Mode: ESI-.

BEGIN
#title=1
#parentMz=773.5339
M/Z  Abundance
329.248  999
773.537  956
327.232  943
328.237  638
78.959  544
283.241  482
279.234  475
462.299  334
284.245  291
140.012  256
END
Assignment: Ion formula C45H75NO7P-; adduct and structure open. The selected precursor is its M+1 isotope peak. Eluted at 1098 s. Collision energy 30.

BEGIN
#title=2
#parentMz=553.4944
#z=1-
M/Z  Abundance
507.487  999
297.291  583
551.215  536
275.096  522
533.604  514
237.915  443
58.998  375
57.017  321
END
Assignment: Ion formula probably C33H65N2O4-. A better scan would help confirm this. Some main peaks are unassigned, so the spectrum may be mixed. Eluted at 1099 s. Collision energy 30.

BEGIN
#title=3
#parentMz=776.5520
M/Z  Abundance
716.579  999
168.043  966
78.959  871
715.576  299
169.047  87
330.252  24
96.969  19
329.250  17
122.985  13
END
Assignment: Ion formula probably C45H77NO7P-. The selected precursor is its M+2 isotope peak. (p = 0.56) The spectrum may be mixed. Eluted at 1099 s. Collision energy 30.

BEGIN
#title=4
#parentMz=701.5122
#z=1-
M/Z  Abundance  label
281.249  999  C18H33O2-
255.233  492  C16H31O2-
701.505  83  C39H74O8P- precursor
125.001  31
437.269  28
605.554  19
492.996  18
604.592  18
END
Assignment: [M-H]- of C39H75O8P; a weak lead is CCCCCC=CCCCCCCCCCCC(=O)OC(COC(=O)CCCCCCCCCCCCCCC)COP(=O)(O)OCC or something close to it. (p = 0.53). Eluted at 1101 s. Collision energy 30.
Structure candidates for C39H75O8P [M-H]-, most likely first: CCCCCC=CCCCCCCCCCCC(=O)OC(COC(=O)CCCCCCCCCCCCCCC)COP(=O)(O)OCC 0.29; CCCCCCCCC=CCCCCCCCC(=O)OCC(COP(=O)(O)OCC)OC(=O)CCCCCCCCCCCCCCC 0.17; not listed 0.54

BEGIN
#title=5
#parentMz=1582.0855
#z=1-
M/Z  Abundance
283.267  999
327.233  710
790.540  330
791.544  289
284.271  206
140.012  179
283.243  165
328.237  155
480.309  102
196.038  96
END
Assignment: Ion formula C90H155N2O16P2-; adduct and structure open. This ion alone may not settle the call. Eluted at 1108 s. Collision energy 30.

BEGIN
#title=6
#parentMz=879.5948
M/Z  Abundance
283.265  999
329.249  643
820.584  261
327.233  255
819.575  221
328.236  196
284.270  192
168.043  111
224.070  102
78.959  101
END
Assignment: Ion formula C49H85NO10P-; adduct and structure open. The selected precursor is its M+1 isotope peak. Eluted at 1110 s. Collision energy 30.

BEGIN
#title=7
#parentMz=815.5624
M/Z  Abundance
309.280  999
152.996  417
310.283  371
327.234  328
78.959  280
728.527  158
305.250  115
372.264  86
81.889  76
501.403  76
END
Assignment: Lipid PS 38:2 (C44H82NO10P, [M-H]-); chains and positions are not fixed. The selected precursor is its M+1 isotope peak. (p = 0.90). Eluted at 1116 s. Collision energy 30.

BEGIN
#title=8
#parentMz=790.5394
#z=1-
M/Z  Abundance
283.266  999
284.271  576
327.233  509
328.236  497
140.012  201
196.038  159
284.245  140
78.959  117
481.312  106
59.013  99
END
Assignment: Ion formula C45H77NO8P-; adduct and structure open. Eluted at 1117 s. Collision energy 30.

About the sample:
MS platform: Thermo Q Exactive Orbitrap
Run type: pooled QC
Method: negative mode
Run details: chromatography: Reversed phase; Imtakt Cadenza CD-C18 (150 x 2.1mm, 3um); material: Heart; treatment: Control Diet; genotype: WT
Study: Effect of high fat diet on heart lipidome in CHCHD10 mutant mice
